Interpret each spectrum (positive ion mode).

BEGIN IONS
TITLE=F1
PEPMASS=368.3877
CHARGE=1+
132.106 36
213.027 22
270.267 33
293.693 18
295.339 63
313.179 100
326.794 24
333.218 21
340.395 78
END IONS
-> Tentative composition C24H50NO+. Much of the strong signal is not assigned to this ion. It comes off at 50.4 min.

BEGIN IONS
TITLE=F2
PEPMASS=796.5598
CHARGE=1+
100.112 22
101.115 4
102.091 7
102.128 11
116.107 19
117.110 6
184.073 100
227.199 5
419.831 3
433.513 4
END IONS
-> Small ions: 102.128 C6H16N+, 100.112 C6H14N+. It comes off at 50.1 min.

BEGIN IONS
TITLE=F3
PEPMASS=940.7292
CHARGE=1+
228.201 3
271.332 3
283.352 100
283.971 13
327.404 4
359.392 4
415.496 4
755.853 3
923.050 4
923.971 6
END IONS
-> Composition C50H102NO14+; not identified further. This scan alone may not settle the call. Much of the strong signal is not assigned to this ion. It comes off at 49.7 min.

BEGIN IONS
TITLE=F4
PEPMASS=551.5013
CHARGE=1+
95.085 59 C7H11+
97.101 22 C7H13+
109.101 44 C8H13+
111.117 7 C8H15+
123.117 25 C9H15+
137.132 12 C10H17+
239.236 29 C16H31O+
439.202 19
495.265 11
551.503 100 precursor
END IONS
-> Composition C35H67O4+; not identified further. Class: Glycerolipids. Confidence 1.00. It comes off at 49.4 min.

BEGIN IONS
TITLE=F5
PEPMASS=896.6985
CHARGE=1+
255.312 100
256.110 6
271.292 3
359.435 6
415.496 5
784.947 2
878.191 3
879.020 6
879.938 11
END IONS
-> Tentative composition C48H98NO13+. This scan alone may not settle the call. Much of the strong signal is not assigned to this ion. It comes off at 50.4 min.

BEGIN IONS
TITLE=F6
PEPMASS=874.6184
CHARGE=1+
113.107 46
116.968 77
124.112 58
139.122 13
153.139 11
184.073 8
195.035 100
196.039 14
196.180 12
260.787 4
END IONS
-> Small ions: 153.139 C9H17N2+, 139.122 C8H15N2+, 124.112 C8H14N+, 113.107 C6H13N2+. It comes off at 50.1 min.

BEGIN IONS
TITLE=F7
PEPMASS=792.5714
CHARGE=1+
184.073 100 C5H15NO4P+
185.076 12
192.847 6
246.088 50 C10H17NO4P+
274.038 6
410.825 7
532.892 6
597.398 8
609.391 7
695.374 7
END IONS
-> Likely formula C42H82NO10P ([M+H]+, ion C42H83NO10P+). Confidence 0.73. It comes off at 50.0 min.

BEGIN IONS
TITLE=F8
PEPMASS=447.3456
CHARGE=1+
95.085 25 C7H11+
97.101 18 C7H13+
109.101 26 C8H13+
123.117 28 C9H15+
135.080 22 C9H11O+
149.023 100 C8H5O3+
149.059 43 C9H9O2+
150.063 26
409.306 57
410.309 23
END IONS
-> Tentative composition C28H47O4+. Confidence 0.86. It comes off at 50.4 min.
Candidates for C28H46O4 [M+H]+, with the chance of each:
  Didecyl phthalate, CCCCCCCCCCOC(=O)c1ccccc1C(=O)OCCCCCCCCCC, p=0.18
  other, p=0.82

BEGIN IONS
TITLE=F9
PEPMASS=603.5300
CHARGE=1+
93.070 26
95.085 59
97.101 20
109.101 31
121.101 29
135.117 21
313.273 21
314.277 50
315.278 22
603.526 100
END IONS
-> Small ions: 135.117 C10H15+, 121.101 C9H13+, 109.101 C8H13+, 97.101 C7H13+, 95.085 C7H11+, 93.070 C7H9+. It comes off at 50.2 min.

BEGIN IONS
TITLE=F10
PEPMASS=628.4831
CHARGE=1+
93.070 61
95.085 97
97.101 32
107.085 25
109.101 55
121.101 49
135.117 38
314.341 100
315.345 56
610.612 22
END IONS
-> Small ions: 135.117 C10H15+, 121.101 C9H13+, 109.101 C8H13+, 107.085 C8H11+, 97.101 C7H13+, 95.085 C7H11+, 93.070 C7H9+. It comes off at 49.3 min.

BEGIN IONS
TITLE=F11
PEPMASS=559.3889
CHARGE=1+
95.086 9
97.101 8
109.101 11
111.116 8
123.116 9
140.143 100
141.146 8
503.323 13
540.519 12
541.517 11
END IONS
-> Small ions: 140.143 C9H18N+, 123.116 C9H15+, 111.116 C8H15+, 109.101 C8H13+, 97.101 C7H13+, 95.086 C7H11+. It comes off at 49.8 min.

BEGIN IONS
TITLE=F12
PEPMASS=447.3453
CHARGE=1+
121.028 7 C7H5O2+
149.023 18 C8H5O3+
149.059 100 C9H9O2+
150.063 4
161.096 9 C11H13O+
179.106 23 C11H15O2+
429.372 13
END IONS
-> Tentative composition C28H47O4+. Confidence 0.84. It comes off at 49.3 min.

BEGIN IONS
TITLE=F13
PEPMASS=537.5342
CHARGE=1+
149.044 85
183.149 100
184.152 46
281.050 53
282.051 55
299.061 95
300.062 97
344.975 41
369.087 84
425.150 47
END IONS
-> Unassigned. It comes off at 48.8 min.

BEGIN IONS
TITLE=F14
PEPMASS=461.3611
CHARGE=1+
95.085 15 C7H11+
97.101 14 C7H13+
109.101 19 C8H13+
111.117 10 C8H15+
123.117 22 C9H15+
135.080 38 C9H11O+
135.117 8 C10H15+
137.132 8 C10H17+
149.023 100 C8H5O3+
149.096 8 C10H13O+
END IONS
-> Tentative composition C29H49O4+. Confidence 0.59. It comes off at 49.5 min.

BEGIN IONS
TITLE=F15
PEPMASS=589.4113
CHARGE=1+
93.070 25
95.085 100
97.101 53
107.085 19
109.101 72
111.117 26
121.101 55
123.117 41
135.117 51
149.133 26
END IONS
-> Small ions: 149.133 C11H17+, 135.117 C10H15+, 123.117 C9H15+, 121.101 C9H13+, 111.117 C8H15+, 109.101 C8H13+, 107.085 C8H11+, 97.101 C7H13+, 95.085 C7H11+, 93.070 C7H9+. Formula candidates: C32H61O7S+ 0.17; C35H57O7+ 0.10. It comes off at 49.0 min.

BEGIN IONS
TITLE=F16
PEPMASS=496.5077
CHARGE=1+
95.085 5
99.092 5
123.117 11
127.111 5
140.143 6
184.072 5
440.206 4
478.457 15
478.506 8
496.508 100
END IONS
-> Small ions: 140.143 C9H18N+, 123.117 C9H15+, 99.092 C5H11N2+, 95.085 C7H11+. It comes off at 48.8 min.

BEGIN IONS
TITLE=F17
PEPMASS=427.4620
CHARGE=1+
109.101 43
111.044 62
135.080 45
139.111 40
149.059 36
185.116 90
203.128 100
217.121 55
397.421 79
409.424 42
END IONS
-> Small ions: 109.101 C8H13+. It comes off at 49.6 min.

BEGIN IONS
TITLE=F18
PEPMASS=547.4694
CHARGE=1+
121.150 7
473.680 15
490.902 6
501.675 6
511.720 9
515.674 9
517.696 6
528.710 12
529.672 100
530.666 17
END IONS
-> Composition C35H63O4+; not identified further. This scan alone may not settle the call. It comes off at 50.3 min.

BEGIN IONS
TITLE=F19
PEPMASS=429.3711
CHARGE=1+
149.059 13 C9H9O2+
173.096 22 C12H13O+
177.091 4
201.127 100 C14H17O+
219.137 7 C14H19O2+
317.130 15
352.393 7
356.389 3
373.192 57
429.372 93 precursor
END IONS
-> Tentative composition C29H49O2+. Confidence 0.68. It comes off at 49.3 min.

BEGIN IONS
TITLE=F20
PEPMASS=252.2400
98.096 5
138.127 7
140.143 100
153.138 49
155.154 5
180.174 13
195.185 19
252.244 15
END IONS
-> No confident match or formula. It comes off at 49.7 min.

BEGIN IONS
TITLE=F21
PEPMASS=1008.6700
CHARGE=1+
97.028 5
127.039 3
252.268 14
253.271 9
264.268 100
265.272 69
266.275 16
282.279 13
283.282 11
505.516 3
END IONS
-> Tentative composition C52H96NO17+. The selected precursor is its M+2 isotope peak. Confidence 0.73. It comes off at 50.5 min.

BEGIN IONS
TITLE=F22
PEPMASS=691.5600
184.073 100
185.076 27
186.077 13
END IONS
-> Tentative composition C38H78N2O6P+. The selected precursor is its M+2 isotope peak. Confidence 0.74. It comes off at 49.2 min.

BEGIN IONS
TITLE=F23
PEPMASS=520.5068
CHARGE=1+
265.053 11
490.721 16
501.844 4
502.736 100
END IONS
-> Tentative composition C34H66NO2+. Much of the strong signal is not assigned to this ion. It comes off at 50.4 min.

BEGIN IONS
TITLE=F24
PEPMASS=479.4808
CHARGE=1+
95.085 54 C7H11+
97.101 62 C7H13+
109.101 100 C8H13+
111.117 48 C8H15+
123.117 62 C9H15+
125.132 17 C9H17+
137.132 31 C10H17+
140.143 16
151.148 34 C11H19+
165.163 9 C12H21+
END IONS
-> Tentatively the lipid FA 32:1 (C32H62O2, [M+H]+). This scan alone may not settle the call. Confidence 0.57. It comes off at 49.0 min.

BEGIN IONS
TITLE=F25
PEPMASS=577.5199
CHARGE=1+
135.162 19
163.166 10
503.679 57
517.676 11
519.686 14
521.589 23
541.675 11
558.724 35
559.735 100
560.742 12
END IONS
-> Likely inorganic or metal-containing ion. Confidence 0.65. It comes off at 49.9 min.

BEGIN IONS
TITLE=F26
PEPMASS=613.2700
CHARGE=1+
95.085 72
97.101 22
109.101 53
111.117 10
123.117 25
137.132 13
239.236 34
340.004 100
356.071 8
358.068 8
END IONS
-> Small ions: 137.132 C10H17+, 123.117 C9H15+, 111.117 C8H15+, 109.101 C8H13+, 97.101 C7H13+, 95.085 C7H11+. It comes off at 49.0 min.

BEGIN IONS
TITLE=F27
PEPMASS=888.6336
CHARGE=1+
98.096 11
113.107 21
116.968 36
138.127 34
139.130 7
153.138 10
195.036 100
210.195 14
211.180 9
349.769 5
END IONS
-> Small ions: 153.138 C9H17N2+, 138.127 C9H16N+, 113.107 C6H13N2+, 98.096 C6H12N+. It comes off at 50.1 min.

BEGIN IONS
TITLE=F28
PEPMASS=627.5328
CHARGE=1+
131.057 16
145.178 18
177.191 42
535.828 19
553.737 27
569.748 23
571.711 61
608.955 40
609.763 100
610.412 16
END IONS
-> Likely inorganic or metal-containing ion. Confidence 0.65. It comes off at 49.5 min.

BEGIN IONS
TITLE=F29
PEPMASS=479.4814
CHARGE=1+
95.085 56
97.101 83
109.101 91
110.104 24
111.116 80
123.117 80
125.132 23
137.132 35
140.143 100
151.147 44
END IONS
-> Small ions: 151.147 C11H19+, 140.143 C9H18N+, 137.132 C10H17+, 125.132 C9H17+, 123.117 C9H15+, 111.116 C8H15+, 109.101 C8H13+, 97.101 C7H13+, 95.085 C7H11+. It comes off at 48.9 min.

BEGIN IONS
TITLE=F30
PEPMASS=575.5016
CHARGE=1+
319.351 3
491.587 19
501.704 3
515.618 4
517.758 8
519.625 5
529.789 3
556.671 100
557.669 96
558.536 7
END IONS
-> Likely inorganic or metal-containing ion. Confidence 0.65. It comes off at 49.2 min.

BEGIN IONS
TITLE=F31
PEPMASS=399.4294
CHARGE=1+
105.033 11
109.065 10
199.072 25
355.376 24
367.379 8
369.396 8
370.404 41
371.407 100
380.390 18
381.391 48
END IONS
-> Small ions: 109.065 C7H9O+. It comes off at 49.3 min.

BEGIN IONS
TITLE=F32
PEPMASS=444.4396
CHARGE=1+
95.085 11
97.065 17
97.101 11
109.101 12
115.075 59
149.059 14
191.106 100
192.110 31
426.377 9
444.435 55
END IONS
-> Tentative composition C27H58NO3+. It comes off at 49.7 min.

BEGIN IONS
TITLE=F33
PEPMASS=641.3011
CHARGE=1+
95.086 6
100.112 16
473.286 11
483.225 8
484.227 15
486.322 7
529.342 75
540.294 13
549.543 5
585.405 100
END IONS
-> Small ions: 100.112 C6H14N+, 95.086 C7H11+. It comes off at 49.2 min.

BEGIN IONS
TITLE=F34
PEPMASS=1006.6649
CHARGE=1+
97.028 2
145.049 2
252.268 11 C17H34N+
256.263 3
264.268 100 C18H34N+
282.279 14 C18H36NO+
490.498 3
502.498 7 C34H64NO+
504.513 7 C34H66NO+
520.508 13
END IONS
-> Tentatively iGb3Cer d18:1/16:0, CCCCCCCCCCCCCC=CC(O)C(COC1OC(CO)C(OC2OC(CO)C(O)C(OC3OC(CO)C(O)C(O)C3O)C2O)C(O)C1O)NC(=O)CCCCCCCCCCCCCCC or a related isomer (C52H97NO18, [M+H-H2O]+). Confidence 0.53. It comes off at 50.3 min.
Candidates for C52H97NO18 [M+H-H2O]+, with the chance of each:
  CCCCCCCCCCCCCC=CC(O)C(COC1OC(CO)C(OC2OC(CO)C(OC3OC(CO)C(O)C(O)C3O)C(O)C2O)C(O)C1O)NC(=O)CCCCCCCCCCCCCCC, p=0.24
  iGb3Cer d18:1/16:0, CCCCCCCCCCCCCC=CC(O)C(COC1OC(CO)C(OC2OC(CO)C(O)C(OC3OC(CO)C(O)C(O)C3O)C2O)C(O)C1O)NC(=O)CCCCCCCCCCCCCCC, p=0.06
  CCCCCCCCCCCCCC=CC(O)C(COC1OC(COC2OC(COC3OC(CO)C(O)C(O)C3O)C(O)C(O)C2O)C(O)C(O)C1O)NC(=O)CCCCCCCCCCCCCCC, p=0.04
  other, p=0.66

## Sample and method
Species: Homo sapiens
MS platform: LTQ Orbitrap Velos
This injection: method: lipidomics LC-MS/MS positive mode, HSS T3 column, LTQ Orbitrap Velos; time: 12 h; material: primary human airway epithelial cells; treatment: mock infection
Data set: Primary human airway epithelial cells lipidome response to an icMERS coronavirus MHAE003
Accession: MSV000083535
